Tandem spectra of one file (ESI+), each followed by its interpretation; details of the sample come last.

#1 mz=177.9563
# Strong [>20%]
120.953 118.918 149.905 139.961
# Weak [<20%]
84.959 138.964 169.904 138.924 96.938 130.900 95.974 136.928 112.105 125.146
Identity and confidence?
Reads as inorganic or metal-containing ion. Eluted at 24.0 min.

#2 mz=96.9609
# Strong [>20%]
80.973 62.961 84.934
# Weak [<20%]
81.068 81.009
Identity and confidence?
Reads as inorganic or metal-containing ion. A better scan would help confirm this. Eluted at 24.0 min.

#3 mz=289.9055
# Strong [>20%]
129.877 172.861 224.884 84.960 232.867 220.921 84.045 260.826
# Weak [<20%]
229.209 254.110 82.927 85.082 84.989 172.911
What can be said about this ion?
Reads as inorganic or metal-containing ion. Eluted at 24.0 min.

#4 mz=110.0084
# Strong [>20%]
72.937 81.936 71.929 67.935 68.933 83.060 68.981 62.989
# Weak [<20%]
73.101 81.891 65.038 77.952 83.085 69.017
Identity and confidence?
Reads as inorganic or metal-containing ion. A better scan would help confirm this. Eluted at 24.0 min.

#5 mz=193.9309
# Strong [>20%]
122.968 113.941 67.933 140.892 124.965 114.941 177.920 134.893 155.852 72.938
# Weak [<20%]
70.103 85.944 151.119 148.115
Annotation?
Reads as inorganic or metal-containing ion. Eluted at 24.0 min.

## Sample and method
Sample origin: Homo sapiens
Mass spectrometer: 6540 Q-TOF LC/MS
Sample: treatment: anti-CD3/CD28 antibodies; time: 16 h; material: MAIT cells (CD161+ TCR Va7.2+), intracellular extract
Study: Metabolomics Workbench ST001653 - GNPS Mucosal-Associated-Invariant-T (MAIT) cells stimulated with IL-12/IL-12, anti-CD3/CD28 or both for 16 hours
MassIVE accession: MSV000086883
